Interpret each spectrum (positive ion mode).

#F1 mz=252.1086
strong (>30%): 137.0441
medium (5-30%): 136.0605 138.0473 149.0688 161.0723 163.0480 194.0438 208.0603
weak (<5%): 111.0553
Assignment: Tentatively Deoxyadenosine, Nc1ncnc2c1ncn2C1CC(O)C(CO)O1 (C10H13N5O3, [M+H]+). A better scan would help confirm this. (p = 0.56). Elutes at 24 s.
Fragment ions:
  111.0553: C5H7N2O+ (loss of C5H7N3O2)
  136.0605: C5H6N5+ (loss of C5H8O3)
  137.0441: C5H5N4O+ (loss of C5H9NO2)
  149.0688: C6H7N5+•
Ranked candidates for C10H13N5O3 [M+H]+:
  0.56 Deoxyadenosine, Nc1ncnc2c1ncn2C1CC(O)C(CO)O1
  0.04 5'-deoxyadenosine, CC1OC(n2cnc3c(N)ncnc32)C(O)C1O
  0.03 cordycepin, Nc1ncnc2c1ncn2C1OC(CO)CC1O
  0.37 none of these

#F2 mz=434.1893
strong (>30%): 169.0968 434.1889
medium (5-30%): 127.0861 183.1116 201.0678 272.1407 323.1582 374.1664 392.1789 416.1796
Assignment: Ion C17H32N5O4S2+, likely [M+H]+ of C17H31N5O4S2; structure open. A better scan would help confirm this. (p = 0.77). Elutes at 26 s.
Fragment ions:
  127.0861: C6H11N2O+
  169.0968: C8H13N2O2+
  183.1116: C9H15N2O2+
  272.1407: C12H22N3O2S+ (loss of C5H10N2O2S)
  374.1664: C15H28N5O2S2+ (loss of C2H4O2)
  434.1889: precursor

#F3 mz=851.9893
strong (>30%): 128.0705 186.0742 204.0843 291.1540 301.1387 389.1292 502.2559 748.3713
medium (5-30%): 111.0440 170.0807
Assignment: Fragments with one fitting formula: 170.0807 C8H12NO3+, 128.0705 C6H10NO2+, 111.0440 C6H7O2+. Formula: undetermined. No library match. Elutes at 169 s.

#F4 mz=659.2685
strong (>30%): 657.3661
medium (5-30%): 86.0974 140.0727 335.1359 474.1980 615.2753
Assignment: Ion formula C33H40N4NaO9+; adduct and structure open. This ion alone may not settle the call. Much of the strong signal is not assigned to this ion. Elutes at 209 s.

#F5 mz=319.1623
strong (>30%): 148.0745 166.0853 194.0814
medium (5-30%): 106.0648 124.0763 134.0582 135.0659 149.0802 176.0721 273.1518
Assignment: Fragments with one fitting formula: 106.0648 C7H8N+. Formula: undetermined. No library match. Elutes at 229 s.

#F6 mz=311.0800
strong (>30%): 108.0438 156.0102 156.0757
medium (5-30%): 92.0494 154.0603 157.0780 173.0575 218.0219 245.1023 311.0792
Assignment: [M+H]+ of C12H14N4O4S, probably Sulfadimethoxine, COc1cc(NS(=O)(=O)c2ccc(N)cc2)nc(OC)n1. Likely class: Benzene and substituted derivatives. (p = 0.79). Elutes at 235 s.
Fragment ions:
  92.0494: C6H6N+
  108.0438: C6H6NO+
  154.0603: C6H8N3O2+ (loss of C6H7NO2S)
  156.0102: C6H6NO2S+ (loss of C6H9N3O2)
  156.0757: C6H10N3O2+ (loss of C6H5NO2S)
  218.0219: C6H8N3O4S+ (loss of C6H7N)
  245.1023: C12H13N4O2+ (loss of H2O2S)
  311.0792: precursor
Ranked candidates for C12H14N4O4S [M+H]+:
  0.79 Sulfadimethoxine, COc1cc(NS(=O)(=O)c2ccc(N)cc2)nc(OC)n1
  0.09 sulphamoprine, COc1cc(OC)nc(NS(=O)(=O)c2ccc(N)cc2)n1
  0.05 Sulfadoxine, COc1ncnc(NS(=O)(=O)c2ccc(N)cc2)c1OC
  0.07 none of these

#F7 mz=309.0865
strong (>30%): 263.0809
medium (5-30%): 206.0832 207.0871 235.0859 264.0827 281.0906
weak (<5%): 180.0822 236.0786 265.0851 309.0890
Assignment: [M+H]+ of C17H12N2O4, probably Flazin, O=C(O)c1cc2c([nH]c3ccccc32)c(-c2ccc(CO)o2)n1. Likely class: Harmala alkaloids. (p = 0.81). Elutes at 245 s.
Fragment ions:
  206.0832: C14H10N2+•
  235.0859: C15H11N2O+ (loss of C2H2O3)
  263.0809: C16H11N2O2+ (loss of CH2O2)
  281.0906: C16H13N2O3+ (loss of CO)
Ranked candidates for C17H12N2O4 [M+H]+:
  0.81 Flazin, O=C(O)c1cc2c([nH]c3ccccc32)c(-c2ccc(CO)o2)n1
  0.19 none of these

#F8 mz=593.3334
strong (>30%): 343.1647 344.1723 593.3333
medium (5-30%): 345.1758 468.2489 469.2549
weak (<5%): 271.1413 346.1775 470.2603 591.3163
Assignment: Ion C33H45N4O6+, likely [M+H]+ of C33H44N4O6; structure open. Likely class: Tetrapyrroles and derivatives. (p = 0.74). Elutes at 248 s.
Fragment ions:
  343.1647: C19H23N2O4+
  344.1723: C22H22N3O+
  469.2549: C28H37O6+ (loss of C5H8N4)
  593.3333: precursor
Ranked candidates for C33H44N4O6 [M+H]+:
  0.16 CCC1=C(C)C(Cc2[nH]c(C=C3N=C(CC4NC(=O)C(C)C4CC)C(C)=C3CCC(=O)O)c(CCC(=O)O)c2C)NC1=O (in silico)
  0.84 none of these

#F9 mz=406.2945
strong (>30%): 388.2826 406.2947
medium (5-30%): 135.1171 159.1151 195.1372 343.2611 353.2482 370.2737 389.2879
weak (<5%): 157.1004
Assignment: Ion C24H40NO4+, likely [M+H]+ of C24H39NO4; structure open. Likely class: Steroids and steroid derivatives. (p = 0.76). Elutes at 249 s.
Fragment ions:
  135.1171: C10H15+
  157.1004: C12H13+
  159.1151: C12H15+
  195.1372: C12H19O2+
  343.2611: C23H35O2+ (loss of CH5NO2)
  370.2737: C24H36NO2+ (loss of 2 H2O)
  388.2826: C24H38NO3+ (loss of H2O)
  406.2947: precursor
Ranked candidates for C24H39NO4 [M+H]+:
  0.13 CC(CCC(=O)O)C1CCC2C3C(=NO)CC4CC(O)CCC4(C)C3CCC12C
  0.10 CC(CCC(=O)O)C1CCC2C3NC(=O)CC4CC(O)CCC4(C)C3CCC12C
  0.06 CC(CCC(=O)O)C1CCC2C3CCC4CC(O)CCC4(C)C3CC(=O)NC12C
  0.06 CC(CCC(=O)O)C1CCC2C3C(N)C(=O)C4CC(O)CCC4(C)C3CCC12C (in silico)
  0.04 CC(CCC(=O)O)C1CCC2C1(C)CCC1C3(C)CCC(O)CC3CC(=O)C12N
  0.61 none of these

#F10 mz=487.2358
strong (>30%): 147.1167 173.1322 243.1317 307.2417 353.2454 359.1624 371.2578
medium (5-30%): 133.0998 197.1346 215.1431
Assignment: Tentative composition C24H39O8S+. This ion alone may not settle the call. (p = 0.71). Elutes at 262 s.
Fragment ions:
  133.0998: C10H13+
  147.1167: C11H15+
  173.1322: C13H17+
  197.1346: C12H21S+
  215.1431: C15H19O+
  307.2417: C23H31+ (loss of CH8O8S)
  371.2578: C21H39O3S+ (loss of C3O5)

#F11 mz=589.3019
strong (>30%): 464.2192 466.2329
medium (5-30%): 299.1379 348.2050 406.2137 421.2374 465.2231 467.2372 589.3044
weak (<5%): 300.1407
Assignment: Ion C33H41N4O6+, likely [M+H]+ of C33H40N4O6; structure open. Likely class: Tetrapyrroles and derivatives. (p = 0.85). Elutes at 279 s.
Fragment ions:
  299.1379: C17H19N2O3+
  348.2050: C22H26N3O+
  406.2137: C29H28NO+ (loss of C4H13N3O5)
  421.2374: C28H29N4+ (loss of C5H12O6)
  464.2192: C31H30NO3+ (loss of C2H11N3O3)
  589.3044: precursor
Ranked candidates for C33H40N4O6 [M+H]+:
  0.13 CC=C1C(=CC2=NC(=Cc3[nH]c(CC4NC(=O)C(CC)=C4C)c(C)c3CCC(=O)O)C(CCC(=O)O)=C2C)NC(=O)C1C (in silico)
  0.87 none of these

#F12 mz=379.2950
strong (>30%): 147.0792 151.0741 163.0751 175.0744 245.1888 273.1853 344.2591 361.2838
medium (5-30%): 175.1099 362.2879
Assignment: Tentative composition C22H39N2O3+. (p = 0.54). Elutes at 292 s.
Fragment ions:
  147.0792: C10H11O+
  151.0741: C9H11O2+
  163.0751: C10H11O2+
  175.0744: C11H11O2+
  175.1099: C12H15O+
  245.1888: C17H25O+ (loss of C5H14N2O2)
  361.2838: C22H37N2O2+ (loss of H2O)

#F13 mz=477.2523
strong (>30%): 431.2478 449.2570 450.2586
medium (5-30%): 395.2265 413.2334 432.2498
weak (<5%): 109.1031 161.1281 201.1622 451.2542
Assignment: Losses from the precursor: CO to 449.2570, CH2O2 + H2O to 413.2334. Formula: undetermined. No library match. Elutes at 324 s.

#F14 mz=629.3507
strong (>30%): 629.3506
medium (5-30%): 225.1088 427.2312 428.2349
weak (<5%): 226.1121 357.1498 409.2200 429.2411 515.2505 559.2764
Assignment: Tentative composition C30H54NaO12+. (p = 0.76). Elutes at 359 s.
Fragment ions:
  225.1088: C10H18NaO4+
  357.1498: C15H26NaO8+
  427.2312: C22H35O8+
  629.3506: precursor

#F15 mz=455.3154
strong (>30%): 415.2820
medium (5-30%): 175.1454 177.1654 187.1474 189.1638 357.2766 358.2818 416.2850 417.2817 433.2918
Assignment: Tentative composition C29H43O4+. This ion alone may not settle the call. (p = 0.54). Elutes at 360 s.
Fragment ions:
  187.1474: C14H19+
  357.2766: C24H37O2+ (loss of C5H6O2)
  415.2820: C26H39O4+ (loss of C3H4)

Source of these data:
Organism: Mus musculus
Acquired on: maXis
Preparation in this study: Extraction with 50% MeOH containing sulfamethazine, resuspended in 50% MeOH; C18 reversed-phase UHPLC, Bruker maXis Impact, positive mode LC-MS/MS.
Study design: Mice expressing Cre in ChAT or TH neurons were given DREADD stimulation or control injections, and fecal pellets (before and after injection) and cecal content were profiled by metabolomics. The design compares activated versus control mice, across time and gut site.
Treatment: control (no stimulation)
Method: C18 UHPLC maXis positive
Genotype: TH-Cre
Latitude and longitude as deposited: 34.15 N, 118.14 W
Time: pre-injection day 1
Extract: 50% methanol
Material: fecal pellet
Title: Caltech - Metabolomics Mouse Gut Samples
Tags: mouse, fecal, cecum
